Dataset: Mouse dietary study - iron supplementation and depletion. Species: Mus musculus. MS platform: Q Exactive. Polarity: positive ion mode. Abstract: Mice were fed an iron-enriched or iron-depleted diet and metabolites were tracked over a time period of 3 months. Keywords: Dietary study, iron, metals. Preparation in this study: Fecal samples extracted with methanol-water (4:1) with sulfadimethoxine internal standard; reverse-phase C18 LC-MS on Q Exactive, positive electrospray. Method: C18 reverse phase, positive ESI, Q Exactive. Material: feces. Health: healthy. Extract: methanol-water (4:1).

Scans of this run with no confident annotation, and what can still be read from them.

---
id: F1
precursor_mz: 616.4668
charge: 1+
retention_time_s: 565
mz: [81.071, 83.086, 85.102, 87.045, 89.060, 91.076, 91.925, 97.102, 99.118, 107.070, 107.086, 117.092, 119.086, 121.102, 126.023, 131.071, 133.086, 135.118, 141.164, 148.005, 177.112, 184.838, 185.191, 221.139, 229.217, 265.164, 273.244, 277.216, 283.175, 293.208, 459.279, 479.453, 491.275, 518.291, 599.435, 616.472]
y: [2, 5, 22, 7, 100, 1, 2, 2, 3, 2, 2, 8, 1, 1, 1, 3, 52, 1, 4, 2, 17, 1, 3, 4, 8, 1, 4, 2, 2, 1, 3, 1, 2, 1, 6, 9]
annotation: [null, "C6H11+", "C6H13+", "C4H7O2+", "C4H9O2+", null, null, null, null, null, null, "C6H13O2+", null, null, null, null, "C6H13O3+", null, "C10H21+", null, "C8H17O4+", null, null, null, "C14H29O2+", null, "C16H33O3+", null, null, null, null, null, null, null, null, "C30H66NO11+ precursor"]
Annotation: [M+NH4]+ of C30H62O11; a weak lead is CCCCCCCCCCOCCOCCOCCOCCOCCOCCOCCOCCOCCOCCO or something close to it. Class: Organooxygen compounds. Estimated probability 0.59.
Structure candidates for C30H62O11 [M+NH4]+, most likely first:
  CCCCCCCCCCOCCOCCOCCOCCOCCOCCOCCOCCOCCOCCO 0.59
  none of these 0.41

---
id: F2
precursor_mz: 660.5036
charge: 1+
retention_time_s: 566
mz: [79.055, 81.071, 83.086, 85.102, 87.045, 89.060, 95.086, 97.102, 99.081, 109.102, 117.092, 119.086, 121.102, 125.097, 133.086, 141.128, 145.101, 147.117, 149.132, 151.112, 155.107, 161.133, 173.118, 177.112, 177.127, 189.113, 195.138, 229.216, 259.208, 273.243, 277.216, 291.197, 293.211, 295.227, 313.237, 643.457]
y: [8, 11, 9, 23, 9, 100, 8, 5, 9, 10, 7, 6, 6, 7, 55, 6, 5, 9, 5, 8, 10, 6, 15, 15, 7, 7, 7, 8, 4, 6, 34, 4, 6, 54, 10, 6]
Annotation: By mass alone: 161.133 C12H17+, 147.117 C11H15+, 125.097 C8H13O+, 121.102 C9H13+, 119.086 C9H11+, 117.092 C6H13O2+, 109.102 C8H13+, 99.081 C6H11O+, 97.102 C7H13+, 95.086 C7H11+, 89.060 C4H9O2+, 87.045 C4H7O2+, 85.102 C6H13+, 83.086 C6H11+, 81.071 C6H9+, 79.055 C6H7+. Possible markers: 89.060 (polyethylene glycol unit). Ranked ion formulas (unconfirmed): C36H70NO9+ (100% of fragment height). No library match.

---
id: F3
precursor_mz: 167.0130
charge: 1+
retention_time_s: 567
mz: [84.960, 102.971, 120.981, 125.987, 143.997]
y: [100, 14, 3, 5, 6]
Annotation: Reads as inorganic or metal-containing ion. Estimated probability 0.80.

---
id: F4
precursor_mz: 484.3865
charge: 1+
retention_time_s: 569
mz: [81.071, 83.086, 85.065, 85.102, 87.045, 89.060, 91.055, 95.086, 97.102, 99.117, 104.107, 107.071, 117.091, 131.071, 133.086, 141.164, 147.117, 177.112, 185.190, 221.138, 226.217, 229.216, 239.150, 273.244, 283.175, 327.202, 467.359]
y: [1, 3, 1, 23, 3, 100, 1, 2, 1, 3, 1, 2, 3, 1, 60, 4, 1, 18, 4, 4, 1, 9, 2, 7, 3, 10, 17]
annotation: [null, null, null, "C6H13+", null, "C4H9O2+", null, null, null, null, null, null, null, null, "C6H13O3+", null, null, "C8H17O4+", null, null, null, "C14H29O2+", null, null, null, "C14H31O8+", "C24H51O8+"]
Annotation: [M+NH4]+ of C24H50O8; a weak lead is CCCCCCCCCCOCCOCCOCCOCCOCCOCCOCCO or something close to it. Class: Organooxygen compounds. Estimated probability 0.66.
Structure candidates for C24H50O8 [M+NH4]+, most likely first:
  CCCCCCCCCCOCCOCCOCCOCCOCCOCCOCCO 0.66
  none of these 0.34

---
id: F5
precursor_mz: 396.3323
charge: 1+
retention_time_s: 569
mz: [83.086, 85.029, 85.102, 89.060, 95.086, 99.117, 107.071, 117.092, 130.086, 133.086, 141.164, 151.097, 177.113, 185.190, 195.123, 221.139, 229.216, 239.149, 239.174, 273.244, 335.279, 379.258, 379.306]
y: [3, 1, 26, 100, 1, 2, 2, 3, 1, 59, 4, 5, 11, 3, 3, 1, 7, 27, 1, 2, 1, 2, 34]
annotation: [null, null, "C6H13+", "C4H9O2+", null, null, null, null, null, "C6H13O3+", null, "C6H15O4+", "C8H17O4+", null, null, null, null, "C10H23O6+", null, null, null, null, "C20H43O6+"]
Annotation: [M+NH4]+ of C20H42O6; a weak lead is 2-[2-[2-[2-(2-decoxyethoxy)ethoxy]ethoxy]ethoxy]ethanol, CCCCCCCCCCOCCOCCOCCOCCOCCO or something close to it. Class: Organooxygen compounds. Estimated probability 0.51.
Structure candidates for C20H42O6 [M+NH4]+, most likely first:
  2-[2-[2-[2-(2-decoxyethoxy)ethoxy]ethoxy]ethoxy]ethanol, CCCCCCCCCCOCCOCCOCCOCCOCCO 0.51
  CCCCC(C)CCCCOCCOCCOCCOCCOCCO 0.06
  CCCCCCC(C)CCOCCOCCOCCOCCOCCO 0.05
  CC(C)CCCCCCCOCCOCCOCCOCCOCCO 0.04
  CCCCCC(C)CCCOCCOCCOCCOCCOCCO 0.04
  none of these 0.30

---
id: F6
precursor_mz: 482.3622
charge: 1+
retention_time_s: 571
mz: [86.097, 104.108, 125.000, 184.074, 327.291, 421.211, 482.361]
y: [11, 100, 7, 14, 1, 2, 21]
annotation: ["C5H12N+", "C5H14NO+", "C2H6O4P+", "C5H15NO4P+", null, null, "C24H53NO6P+ precursor"]
Annotation: Likely the lipid LPC O-16:0 (C24H52NO6P, [M+H]+). Estimated probability 0.84.

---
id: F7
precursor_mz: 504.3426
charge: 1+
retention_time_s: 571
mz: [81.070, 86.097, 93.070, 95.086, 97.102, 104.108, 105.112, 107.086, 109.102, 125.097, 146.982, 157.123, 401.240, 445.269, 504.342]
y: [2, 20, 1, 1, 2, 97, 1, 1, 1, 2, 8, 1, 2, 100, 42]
annotation: [null, "C5H12N+", null, null, null, "C5H14NO+", null, null, null, null, "C2H5NaO4P+", null, null, "C21H43NaO6P+", "C24H52NNaO6P+ precursor"]
Annotation: A weak lead: LPC O-16:0, C24H52NO6P, [M+Na]+. Estimated probability 0.64.

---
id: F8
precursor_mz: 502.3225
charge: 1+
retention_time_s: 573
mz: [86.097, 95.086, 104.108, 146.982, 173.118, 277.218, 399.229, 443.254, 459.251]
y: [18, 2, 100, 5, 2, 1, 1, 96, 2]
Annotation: By mass alone: 104.108 C5H14NO+, 86.097 C5H12N+. Possible markers: 104.108 (choline), 86.097 (leucine or isoleucine immonium). Formula: undetermined. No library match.

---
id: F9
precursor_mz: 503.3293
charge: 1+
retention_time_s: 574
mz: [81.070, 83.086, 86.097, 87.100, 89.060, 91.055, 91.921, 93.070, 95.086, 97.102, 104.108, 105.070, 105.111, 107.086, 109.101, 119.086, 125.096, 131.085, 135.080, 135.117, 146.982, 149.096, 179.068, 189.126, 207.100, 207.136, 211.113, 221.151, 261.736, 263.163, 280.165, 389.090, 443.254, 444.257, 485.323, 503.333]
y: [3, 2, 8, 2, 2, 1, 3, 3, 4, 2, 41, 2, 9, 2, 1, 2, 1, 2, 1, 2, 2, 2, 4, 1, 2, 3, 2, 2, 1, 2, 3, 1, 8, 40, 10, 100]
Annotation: Losses from the precursor: C3H9N to 444.257. By mass alone: 135.117 C10H15+, 107.086 C8H11+, 104.108 C5H14NO+, 95.086 C7H11+, 93.070 C7H9+, 89.060 C4H9O2+, 86.097 C5H12N+, 81.070 C6H9+. Possible markers: 104.108 (choline), 86.097 (leucine or isoleucine immonium). Formula: undetermined. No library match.

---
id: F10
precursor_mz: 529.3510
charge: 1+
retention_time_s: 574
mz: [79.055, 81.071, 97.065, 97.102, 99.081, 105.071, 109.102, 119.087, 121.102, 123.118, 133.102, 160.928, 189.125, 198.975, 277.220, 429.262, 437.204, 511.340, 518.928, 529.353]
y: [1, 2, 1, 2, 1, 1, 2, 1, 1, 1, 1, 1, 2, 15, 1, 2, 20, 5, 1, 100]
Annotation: Best ion formula, uncertain: C30H50NaO6+.

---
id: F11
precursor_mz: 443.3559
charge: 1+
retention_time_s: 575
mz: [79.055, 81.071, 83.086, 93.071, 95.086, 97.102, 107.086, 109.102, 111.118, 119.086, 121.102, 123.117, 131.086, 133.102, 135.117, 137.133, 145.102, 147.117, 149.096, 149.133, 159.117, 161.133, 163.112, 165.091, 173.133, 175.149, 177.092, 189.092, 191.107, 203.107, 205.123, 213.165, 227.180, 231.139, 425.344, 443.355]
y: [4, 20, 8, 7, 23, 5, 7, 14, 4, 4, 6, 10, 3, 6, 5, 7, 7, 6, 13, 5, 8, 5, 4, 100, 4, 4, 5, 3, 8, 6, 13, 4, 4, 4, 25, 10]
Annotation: Ranked ion formulas (unconfirmed): C26H51O3S+ (93% of fragment height). Assuming C26H51O3S+: peaks explained: 213.165 C16H21+, 173.133 C13H17+, 165.091 C10H13O2+, 163.112 C11H15O+, 161.133 C12H17+, 159.117 C12H15+, 149.133 C11H17+, 149.096 C10H13O+, 147.117 C11H15+, 145.102 C11H13+, 137.133 C10H17+, 135.117 C10H15+, 133.102 C10H13+, 123.117 C9H15+, 121.102 C9H13+, 119.086 C9H11+, 109.102 C8H13+, 107.086 C8H11+, 97.102 C7H13+, 95.086 C7H11+, 93.071 C7H9+, 83.086 C6H11+, 81.071 C6H9+. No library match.

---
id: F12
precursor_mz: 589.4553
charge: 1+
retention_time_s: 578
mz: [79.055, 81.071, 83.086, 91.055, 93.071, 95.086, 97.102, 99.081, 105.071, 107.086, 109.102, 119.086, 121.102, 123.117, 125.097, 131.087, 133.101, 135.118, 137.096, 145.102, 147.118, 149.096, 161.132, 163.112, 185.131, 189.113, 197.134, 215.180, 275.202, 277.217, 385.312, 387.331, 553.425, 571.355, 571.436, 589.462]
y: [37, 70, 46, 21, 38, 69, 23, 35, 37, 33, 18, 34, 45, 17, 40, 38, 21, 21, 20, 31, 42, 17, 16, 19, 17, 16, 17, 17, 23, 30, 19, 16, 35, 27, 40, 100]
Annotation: By mass alone: 163.112 C11H15O+, 161.132 C12H17+, 149.096 C10H13O+, 147.118 C11H15+, 145.102 C11H13+, 135.118 C10H15+, 133.101 C10H13+, 131.087 C10H11+, 125.097 C8H13O+, 123.117 C9H15+, 121.102 C9H13+, 119.086 C9H11+, 109.102 C8H13+, 107.086 C8H11+, 105.071 C8H9+, 99.081 C6H11O+, 97.102 C7H13+, 95.086 C7H11+, 93.071 C7H9+, 91.055 C7H7+, 83.086 C6H11+, 81.071 C6H9+. Possible markers: 91.055 (benzyl or tropylium). Formula: undetermined. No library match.

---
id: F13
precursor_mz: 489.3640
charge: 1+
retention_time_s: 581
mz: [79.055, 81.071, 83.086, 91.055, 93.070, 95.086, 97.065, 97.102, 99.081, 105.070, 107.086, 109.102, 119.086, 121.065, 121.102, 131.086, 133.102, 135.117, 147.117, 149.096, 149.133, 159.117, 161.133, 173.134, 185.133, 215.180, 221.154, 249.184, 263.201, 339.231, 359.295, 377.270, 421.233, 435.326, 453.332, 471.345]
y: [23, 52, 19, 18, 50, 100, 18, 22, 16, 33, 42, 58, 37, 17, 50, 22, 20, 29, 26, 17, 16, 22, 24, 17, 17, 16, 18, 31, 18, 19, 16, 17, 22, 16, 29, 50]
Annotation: By mass alone: 173.134 C13H17+, 161.133 C12H17+, 159.117 C12H15+, 149.133 C11H17+, 147.117 C11H15+, 135.117 C10H15+, 133.102 C10H13+, 131.086 C10H11+, 121.102 C9H13+, 121.065 C8H9O+, 119.086 C9H11+, 109.102 C8H13+, 107.086 C8H11+, 105.070 C8H9+, 99.081 C6H11O+, 97.102 C7H13+, 97.065 C6H9O+, 95.086 C7H11+, 93.070 C7H9+, 91.055 C7H7+, 83.086 C6H11+, 81.071 C6H9+, 79.055 C6H7+. Possible markers: 91.055 (benzyl or tropylium). Formula: undetermined. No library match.

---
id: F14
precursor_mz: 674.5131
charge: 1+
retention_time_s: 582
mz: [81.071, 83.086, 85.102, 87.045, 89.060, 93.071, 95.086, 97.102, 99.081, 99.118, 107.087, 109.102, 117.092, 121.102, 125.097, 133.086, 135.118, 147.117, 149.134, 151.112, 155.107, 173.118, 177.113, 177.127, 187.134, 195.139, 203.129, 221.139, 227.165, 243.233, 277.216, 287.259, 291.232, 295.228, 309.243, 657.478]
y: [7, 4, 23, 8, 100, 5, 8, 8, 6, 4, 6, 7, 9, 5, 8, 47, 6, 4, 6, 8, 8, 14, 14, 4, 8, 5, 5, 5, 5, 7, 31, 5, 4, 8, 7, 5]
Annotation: By mass alone: 173.118 C9H17O3+, 155.107 C9H15O2+, 151.112 C10H15O+, 149.134 C11H17+, 135.118 C10H15+, 133.086 C6H13O3+, 125.097 C8H13O+, 117.092 C6H13O2+, 109.102 C8H13+, 107.087 C8H11+, 99.081 C6H11O+, 97.102 C7H13+, 95.086 C7H11+, 89.060 C4H9O2+, 87.045 C4H7O2+, 85.102 C6H13+, 81.071 C6H9+. Possible markers: 133.086 (polyethylene glycol unit), 89.060 (polyethylene glycol unit). Formula: undetermined. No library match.

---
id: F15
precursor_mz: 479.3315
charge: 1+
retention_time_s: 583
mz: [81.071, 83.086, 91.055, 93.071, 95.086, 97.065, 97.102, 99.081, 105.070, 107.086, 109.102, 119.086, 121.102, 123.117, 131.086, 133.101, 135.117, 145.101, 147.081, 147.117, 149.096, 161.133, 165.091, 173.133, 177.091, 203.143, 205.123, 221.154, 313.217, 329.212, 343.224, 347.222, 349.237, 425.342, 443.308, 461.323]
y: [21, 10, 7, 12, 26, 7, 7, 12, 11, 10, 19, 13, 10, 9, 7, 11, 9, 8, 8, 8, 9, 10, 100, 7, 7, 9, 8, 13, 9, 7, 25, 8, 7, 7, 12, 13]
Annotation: Losses from the precursor: H2O to 461.323. By mass alone: 173.133 C13H17+, 161.133 C12H17+, 147.117 C11H15+, 145.101 C11H13+, 135.117 C10H15+, 133.101 C10H13+, 131.086 C10H11+, 123.117 C9H15+, 121.102 C9H13+, 119.086 C9H11+, 109.102 C8H13+, 107.086 C8H11+, 105.070 C8H9+, 99.081 C6H11O+, 97.102 C7H13+, 97.065 C6H9O+, 95.086 C7H11+, 93.071 C7H9+, 91.055 C7H7+, 83.086 C6H11+, 81.071 C6H9+. Formula: undetermined. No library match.

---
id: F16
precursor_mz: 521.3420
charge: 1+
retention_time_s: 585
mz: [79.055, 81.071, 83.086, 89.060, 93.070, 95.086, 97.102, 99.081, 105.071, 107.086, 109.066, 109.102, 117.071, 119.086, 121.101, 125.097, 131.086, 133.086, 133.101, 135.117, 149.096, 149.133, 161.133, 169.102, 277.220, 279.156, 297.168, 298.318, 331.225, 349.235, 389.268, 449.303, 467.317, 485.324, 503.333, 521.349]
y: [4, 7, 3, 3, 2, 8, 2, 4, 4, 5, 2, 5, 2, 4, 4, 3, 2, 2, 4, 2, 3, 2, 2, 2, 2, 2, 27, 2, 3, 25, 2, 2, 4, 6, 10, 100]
annotation: ["C6H7+", "C6H9+", "C6H11+", null, "C7H9+", "C7H11+", "C7H13+", "C6H11O+", "C8H9+", "C8H11+", "C7H9O+", "C8H13+", "C9H9+", "C9H11+", "C9H13+", "C8H13O+", "C10H11+", null, "C10H13+", "C10H15+", "C10H13O+", "C11H17+", "C12H17+", "C13H13+", null, null, "C14H26NaO5+", null, "C19H32NaO3+", "C19H34NaO4+", "C22H38NaO4+", null, null, null, null, "C28H50NaO7+ precursor"]
Annotation: Best ion formula, uncertain: C28H50NaO7+. Estimated probability 0.69.
